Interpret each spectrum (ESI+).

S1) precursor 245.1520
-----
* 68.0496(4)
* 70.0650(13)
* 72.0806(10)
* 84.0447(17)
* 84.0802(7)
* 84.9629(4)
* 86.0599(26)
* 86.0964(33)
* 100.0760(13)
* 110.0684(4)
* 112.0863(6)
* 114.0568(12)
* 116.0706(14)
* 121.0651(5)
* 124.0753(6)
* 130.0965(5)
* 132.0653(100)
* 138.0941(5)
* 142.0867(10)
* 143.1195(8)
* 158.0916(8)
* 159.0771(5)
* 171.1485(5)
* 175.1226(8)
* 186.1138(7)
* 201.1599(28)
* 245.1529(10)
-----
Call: Fragments with one fitting formula: 121.0651 C8H9O+, 86.0964 C5H12N+, 84.0802 C5H10N+, 72.0806 C4H10N+, 70.0650 C4H8N+. Elutes at 0.6 min.

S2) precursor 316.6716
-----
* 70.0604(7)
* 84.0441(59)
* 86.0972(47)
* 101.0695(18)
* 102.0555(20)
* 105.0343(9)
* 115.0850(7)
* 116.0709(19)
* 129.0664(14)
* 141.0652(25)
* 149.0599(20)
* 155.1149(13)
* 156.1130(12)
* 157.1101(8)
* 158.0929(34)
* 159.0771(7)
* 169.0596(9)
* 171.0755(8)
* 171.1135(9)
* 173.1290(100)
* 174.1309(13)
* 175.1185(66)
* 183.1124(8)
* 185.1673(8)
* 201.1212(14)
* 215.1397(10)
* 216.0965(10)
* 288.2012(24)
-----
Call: Fragments with one fitting formula: 116.0709 C5H10NO2+, 102.0555 C4H8NO2+, 84.0441 C4H6NO+. Elutes at 0.8 min.

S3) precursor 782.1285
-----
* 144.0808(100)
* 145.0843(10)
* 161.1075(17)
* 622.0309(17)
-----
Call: Fragments with one fitting formula: 161.1075 C10H13N2+, 144.0808 C10H10N+. Elutes at 1.6 min.

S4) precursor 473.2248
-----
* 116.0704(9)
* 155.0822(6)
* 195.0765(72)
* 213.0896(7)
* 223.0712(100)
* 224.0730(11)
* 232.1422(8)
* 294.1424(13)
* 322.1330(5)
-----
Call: Fragments with one fitting formula: 155.0822 C7H11N2O2+, 116.0704 C5H10NO2+. Elutes at 2.1 min.

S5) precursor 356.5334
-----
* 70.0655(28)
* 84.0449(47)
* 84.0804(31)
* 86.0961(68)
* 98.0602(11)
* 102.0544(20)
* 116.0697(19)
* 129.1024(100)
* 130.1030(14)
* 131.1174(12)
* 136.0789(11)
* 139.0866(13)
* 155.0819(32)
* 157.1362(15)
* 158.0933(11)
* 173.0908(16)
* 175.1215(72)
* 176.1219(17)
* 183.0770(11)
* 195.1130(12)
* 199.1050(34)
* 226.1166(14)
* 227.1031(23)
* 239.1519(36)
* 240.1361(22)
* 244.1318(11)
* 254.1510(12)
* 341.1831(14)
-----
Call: Fragments with one fitting formula: 155.0819 C7H11N2O2+, 139.0866 C7H11N2O+, 129.1024 C6H13N2O+, 102.0544 C4H8NO2+, 98.0602 C5H8NO+, 86.0961 C5H12N+, 84.0804 C5H10N+, 84.0449 C4H6NO+, 70.0655 C4H8N+. Elutes at 2.4 min.

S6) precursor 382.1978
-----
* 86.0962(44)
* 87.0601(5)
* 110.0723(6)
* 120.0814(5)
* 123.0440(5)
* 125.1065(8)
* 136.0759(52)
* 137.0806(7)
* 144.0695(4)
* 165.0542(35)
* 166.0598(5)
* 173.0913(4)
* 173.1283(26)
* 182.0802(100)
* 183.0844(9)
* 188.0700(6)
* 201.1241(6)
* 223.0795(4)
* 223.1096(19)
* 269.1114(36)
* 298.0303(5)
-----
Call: Composition C18H28N3O6+; not identified further. Class: Polypeptides. (p = 1.00). Elutes at 2.4 min.
Assigned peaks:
  m/z 86.0962 C5H12N+
  m/z 120.0814 C8H10N+
  m/z 123.0440 C7H7O2+
  m/z 125.1065 C7H13N2+
  m/z 136.0759 C8H10NO+
  m/z 165.0542 C9H9O3+
  m/z 173.0913 C7H13N2O3+
  m/z 173.1283 C8H17N2O2+
  m/z 188.0700 C11H10NO2+ (C7H18N2O4 lost)
  m/z 201.1241 C9H17N2O3+ (C9H11NO3 lost)

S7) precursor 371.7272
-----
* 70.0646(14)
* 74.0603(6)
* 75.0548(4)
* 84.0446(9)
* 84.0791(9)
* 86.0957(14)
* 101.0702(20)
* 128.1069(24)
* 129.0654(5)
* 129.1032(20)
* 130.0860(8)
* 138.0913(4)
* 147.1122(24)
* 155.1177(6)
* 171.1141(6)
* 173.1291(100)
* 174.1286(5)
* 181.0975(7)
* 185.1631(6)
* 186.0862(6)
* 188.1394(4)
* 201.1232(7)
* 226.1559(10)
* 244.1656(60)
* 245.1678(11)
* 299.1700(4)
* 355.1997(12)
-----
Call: Fragments with one fitting formula: 155.1177 C8H15N2O+, 130.0860 C6H12NO2+, 128.1069 C7H14NO+, 84.0446 C4H6NO+, 74.0603 C3H8NO+, 70.0646 C4H8N+. Elutes at 2.5 min.

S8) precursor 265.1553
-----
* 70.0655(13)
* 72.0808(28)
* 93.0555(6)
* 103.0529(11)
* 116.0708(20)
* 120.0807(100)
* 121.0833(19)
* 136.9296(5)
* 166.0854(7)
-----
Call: Likely formula C14H20N2O3 ([M+H]+, ion C14H21N2O3+). Class: Carboxylic acids and derivatives. (p = 0.97). Elutes at 2.6 min.
Candidates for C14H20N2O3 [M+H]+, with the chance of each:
  Valylphenylalanine, CC(C)C(N)C(=O)NC(Cc1ccccc1)C(=O)O, p=0.10
  not listed, p=0.90
Assigned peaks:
  m/z 70.0655 C4H8N+ (C10H13NO3 lost)
  m/z 72.0808 C4H10N+ (C10H11NO3 lost)
  m/z 93.0555 C3H9O3+ (C11H12N2 lost)
  m/z 116.0708 C5H10NO2+ (C9H11NO lost)
  m/z 120.0807 C8H10N+ (C6H11NO3 lost)
  m/z 166.0854 C9H12NO2+ (C5H9NO lost)

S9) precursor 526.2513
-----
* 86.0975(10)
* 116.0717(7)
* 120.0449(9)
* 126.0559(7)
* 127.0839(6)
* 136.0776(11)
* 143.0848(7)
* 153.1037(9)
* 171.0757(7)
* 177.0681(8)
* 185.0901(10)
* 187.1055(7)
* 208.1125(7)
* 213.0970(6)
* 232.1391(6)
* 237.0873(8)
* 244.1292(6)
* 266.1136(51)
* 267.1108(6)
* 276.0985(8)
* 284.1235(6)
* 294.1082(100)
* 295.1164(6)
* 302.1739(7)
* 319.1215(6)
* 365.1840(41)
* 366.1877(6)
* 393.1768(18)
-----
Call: Unknown. Elutes at 2.6 min.

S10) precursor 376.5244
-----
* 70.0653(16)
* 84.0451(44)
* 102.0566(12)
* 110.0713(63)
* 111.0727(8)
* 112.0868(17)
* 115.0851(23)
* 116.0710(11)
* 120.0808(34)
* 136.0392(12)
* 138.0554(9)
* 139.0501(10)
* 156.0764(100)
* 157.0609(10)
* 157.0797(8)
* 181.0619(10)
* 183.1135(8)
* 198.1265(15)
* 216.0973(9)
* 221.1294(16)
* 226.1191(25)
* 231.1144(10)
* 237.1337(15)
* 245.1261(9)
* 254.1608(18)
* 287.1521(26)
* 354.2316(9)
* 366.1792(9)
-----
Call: Fragments with one fitting formula: 157.0609 C6H9N2O3+, 156.0764 C6H10N3O2+, 139.0501 C6H7N2O2+, 138.0554 C7H8NO2+, 120.0808 C8H10N+, 116.0710 C5H10NO2+, 112.0868 C5H10N3+, 110.0713 C5H8N3+, 70.0653 C4H8N+. Elutes at 2.7 min.

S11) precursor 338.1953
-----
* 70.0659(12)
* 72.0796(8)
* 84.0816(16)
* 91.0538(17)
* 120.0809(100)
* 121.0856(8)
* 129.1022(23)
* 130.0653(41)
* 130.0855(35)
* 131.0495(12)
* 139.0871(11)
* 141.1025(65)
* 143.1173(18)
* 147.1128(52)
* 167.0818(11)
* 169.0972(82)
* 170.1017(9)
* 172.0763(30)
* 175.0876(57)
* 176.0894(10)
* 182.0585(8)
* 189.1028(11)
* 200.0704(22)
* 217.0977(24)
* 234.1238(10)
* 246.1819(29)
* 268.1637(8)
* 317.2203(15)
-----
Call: Fragments with one fitting formula: 147.1128 C6H15N2O2+, 141.1025 C7H13N2O+, 139.0871 C7H11N2O+, 130.0653 C9H8N+, 129.1022 C6H13N2O+, 120.0809 C8H10N+, 91.0538 C7H7+. Elutes at 2.9 min.

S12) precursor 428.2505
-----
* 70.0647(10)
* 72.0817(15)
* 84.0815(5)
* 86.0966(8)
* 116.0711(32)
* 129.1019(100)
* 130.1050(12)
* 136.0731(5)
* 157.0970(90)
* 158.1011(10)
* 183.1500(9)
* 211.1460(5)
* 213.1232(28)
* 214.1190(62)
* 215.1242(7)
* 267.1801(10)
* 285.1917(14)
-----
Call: Tentatively CC(C)C(NC(=O)CN)C(=O)NCC(=O)NC(C(=O)N1CCCC1C(=O)O)C(C)C or a related isomer (C19H33N5O6, [M+H]+). Class: Polypeptides. (p = 0.60). Elutes at 2.9 min.
Candidates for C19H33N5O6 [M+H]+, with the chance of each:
  CC(C)C(NC(=O)CN)C(=O)NCC(=O)NC(C(=O)N1CCCC1C(=O)O)C(C)C, p=0.60
  not listed, p=0.40
Assigned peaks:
  m/z 70.0647 C4H8N+
  m/z 72.0817 C4H10N+
  m/z 84.0815 C5H10N+
  m/z 86.0966 C5H12N+
  m/z 116.0711 C5H10NO2+
  m/z 129.1019 C6H13N2O+
  m/z 157.0970 C7H13N2O2+
  m/z 183.1500 C10H19N2O+
  m/z 213.1232 C10H17N2O3+
  m/z 214.1190 C9H16N3O3+
  m/z 267.1801 C12H27O6+ (C7H7N5 lost)
  m/z 285.1917 C13H25N4O3+ (C6H9NO3 lost)

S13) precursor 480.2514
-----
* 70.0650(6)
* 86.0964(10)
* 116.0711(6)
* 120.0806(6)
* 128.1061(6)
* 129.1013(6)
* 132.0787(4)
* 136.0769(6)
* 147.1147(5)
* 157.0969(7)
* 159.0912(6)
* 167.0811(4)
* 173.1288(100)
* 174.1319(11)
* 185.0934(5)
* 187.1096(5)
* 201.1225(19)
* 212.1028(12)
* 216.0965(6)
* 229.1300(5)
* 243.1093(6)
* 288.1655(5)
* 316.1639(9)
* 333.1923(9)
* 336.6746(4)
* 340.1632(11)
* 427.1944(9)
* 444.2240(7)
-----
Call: Fragments with one fitting formula: 173.1288 C8H17N2O2+, 159.0912 C10H11N2+, 157.0969 C7H13N2O2+, 120.0806 C8H10N+, 116.0711 C5H10NO2+, 86.0964 C5H12N+, 70.0650 C4H8N+. Elutes at 3.0 min.

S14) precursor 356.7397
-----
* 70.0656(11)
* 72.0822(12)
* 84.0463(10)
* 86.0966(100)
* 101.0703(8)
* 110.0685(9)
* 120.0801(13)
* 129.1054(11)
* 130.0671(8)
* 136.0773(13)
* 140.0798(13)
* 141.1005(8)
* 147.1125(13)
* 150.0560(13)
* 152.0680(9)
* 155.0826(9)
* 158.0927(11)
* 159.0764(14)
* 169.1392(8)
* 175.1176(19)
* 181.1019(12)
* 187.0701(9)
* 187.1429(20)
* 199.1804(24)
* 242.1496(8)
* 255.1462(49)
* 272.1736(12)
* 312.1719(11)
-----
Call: Fragments with one fitting formula: 147.1125 C6H15N2O2+, 86.0966 C5H12N+, 70.0656 C4H8N+. Elutes at 3.1 min.

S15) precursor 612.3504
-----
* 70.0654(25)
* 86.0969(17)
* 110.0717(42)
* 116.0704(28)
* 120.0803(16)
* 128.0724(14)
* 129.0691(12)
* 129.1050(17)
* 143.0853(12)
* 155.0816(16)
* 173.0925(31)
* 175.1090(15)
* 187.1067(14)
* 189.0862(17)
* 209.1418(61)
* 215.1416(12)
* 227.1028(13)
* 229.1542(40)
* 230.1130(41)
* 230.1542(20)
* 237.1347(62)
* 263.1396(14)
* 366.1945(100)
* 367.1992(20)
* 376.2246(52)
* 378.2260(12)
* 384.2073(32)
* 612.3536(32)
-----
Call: Likely formula C31H45N7O6 ([M+H]+, ion C31H46N7O6+). (p = 0.74). Elutes at 3.5 min.
Candidates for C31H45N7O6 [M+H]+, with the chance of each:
  CC(C)CC(NC(=O)C(Cc1ccccc1)NC(=O)C(NC(=O)C(N)Cc1cnc[nH]1)C(C)C)C(=O)N1CCCC1C(=O)O (in silico), p=0.12
  not listed, p=0.88
Assigned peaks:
  m/z 70.0654 C4H8N+
  m/z 86.0969 C5H12N+
  m/z 110.0717 C5H8N3+
  m/z 116.0704 C5H10NO2+
  m/z 120.0803 C8H10N+
  m/z 129.0691 C10H9+
  m/z 143.0853 C11H11+
  m/z 155.0816 C7H11N2O2+
  m/z 173.0925 C7H13N2O3+
  m/z 189.0862 C7H13N2O4+
  m/z 209.1418 C12H19NO2+•
  m/z 215.1416 C13H17N3+•
  m/z 227.1028 C10H15N2O4+
  m/z 229.1542 C11H21N2O3+
  m/z 230.1130 C9H16N3O4+
  m/z 230.1542 C15H20NO+
  m/z 237.1347 C11H17N4O2+
  m/z 263.1396 C14H19N2O3+
  m/z 366.1945 C22H26N2O3+•
  m/z 612.3536 C31H46N7O6+ (precursor)

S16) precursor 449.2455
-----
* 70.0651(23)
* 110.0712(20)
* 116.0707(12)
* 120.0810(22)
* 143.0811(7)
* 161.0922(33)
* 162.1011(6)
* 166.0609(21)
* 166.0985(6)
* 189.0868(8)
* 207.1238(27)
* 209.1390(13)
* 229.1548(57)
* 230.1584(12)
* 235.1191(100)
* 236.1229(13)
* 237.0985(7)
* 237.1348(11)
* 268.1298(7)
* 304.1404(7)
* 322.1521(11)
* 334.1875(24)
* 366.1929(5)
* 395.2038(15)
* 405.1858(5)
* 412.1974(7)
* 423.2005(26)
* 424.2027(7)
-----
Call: Likely magnesium adduct ion: MgC17H37N4O8+. (p = 0.81). Elutes at 3.6 min.

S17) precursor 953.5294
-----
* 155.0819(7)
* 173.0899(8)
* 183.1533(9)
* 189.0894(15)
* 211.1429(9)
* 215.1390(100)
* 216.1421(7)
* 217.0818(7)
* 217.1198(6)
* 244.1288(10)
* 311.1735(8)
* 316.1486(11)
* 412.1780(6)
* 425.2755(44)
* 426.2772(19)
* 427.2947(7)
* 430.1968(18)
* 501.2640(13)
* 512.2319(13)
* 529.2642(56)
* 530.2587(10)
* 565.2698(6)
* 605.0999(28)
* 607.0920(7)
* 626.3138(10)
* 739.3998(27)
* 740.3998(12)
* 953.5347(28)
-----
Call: Tentatively CC(C)CC(NC(=O)C(N)CC(N)=O)C(=O)NC(CCC(=O)O)C(=O)NC(C(=O)NC(CO)C(=O)N1CCCC1C(=O)N1CCCC1C(=O)NC(C(=O)NC(C(=O)O)C(C)C)C(C)C)C(C)C or a related isomer (C43H72N10O14, [M+H]+). (p = 0.51). Elutes at 3.8 min.
Assigned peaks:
  m/z 155.0819 C7H11N2O2+
  m/z 215.1390 C10H19N2O3+
  m/z 217.0818 C8H13N2O5+
  m/z 217.1198 C10H13N6+
  m/z 244.1288 C10H18N3O4+
  m/z 311.1735 C15H19N8+
  m/z 316.1486 C9H18N9O4+
  m/z 427.2947 C26H39N2O3+
  m/z 430.1968 C22H28N3O6+
  m/z 953.5347 C43H73N10O14+ (precursor)

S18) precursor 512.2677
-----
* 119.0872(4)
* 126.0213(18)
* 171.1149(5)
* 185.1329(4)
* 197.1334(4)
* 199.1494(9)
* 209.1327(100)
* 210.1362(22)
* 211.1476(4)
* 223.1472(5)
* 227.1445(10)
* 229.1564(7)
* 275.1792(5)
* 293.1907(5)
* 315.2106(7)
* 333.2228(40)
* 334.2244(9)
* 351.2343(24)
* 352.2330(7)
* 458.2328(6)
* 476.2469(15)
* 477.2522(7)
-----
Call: Likely formula C26H41NO7S ([M+H]+, ion C26H42NO7S+). Class: Steroids and steroid derivatives. (p = 0.77). Elutes at 4.0 min.
Candidates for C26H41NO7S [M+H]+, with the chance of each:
  CC(CCC(=O)NCCS(=O)(=O)O)C1CCC2C3C(O)CC4=CC(=O)CCC4(C)C3CC(O)C12C (in silico), p=0.11
  not listed, p=0.89
Assigned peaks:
  m/z 126.0213 C2H8NO3S+
  m/z 185.1329 C14H17+
  m/z 197.1334 C15H17+
  m/z 209.1327 C16H17+
  m/z 211.1476 C16H19+
  m/z 275.1792 C21H23+
  m/z 315.2106 C24H27+ (C2H15NO7S lost)
  m/z 351.2343 C21H35O2S+ (C5H7NO5 lost)
  m/z 352.2330 C16H34NO7+ (C10H8S lost)
  m/z 476.2469 C26H38NO5S+ (2 H2O lost)

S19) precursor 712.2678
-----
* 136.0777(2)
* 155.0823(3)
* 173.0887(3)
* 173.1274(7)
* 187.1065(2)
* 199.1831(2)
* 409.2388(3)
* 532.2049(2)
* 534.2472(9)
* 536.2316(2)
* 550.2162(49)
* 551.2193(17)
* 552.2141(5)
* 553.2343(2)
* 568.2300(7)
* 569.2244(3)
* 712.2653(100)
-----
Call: Losses from the precursor: C6H10O5 to 550.2162. Elutes at 4.0 min.

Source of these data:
Species: Acinonyx jubatus
Acquired on: maXis
Study design: Fecal metabolomes of captive cheetahs were profiled during a planned diet change, as part of a study of cheetah liver necrosis syndrome.
Extract: 50% methanol
Method: C18 UHPLC, maXis Q-TOF, positive mode
Material: feces
Treatment: diet transition phase 2
Title: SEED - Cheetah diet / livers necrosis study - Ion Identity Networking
Tags: cheetah, liver, diet, food, fecal
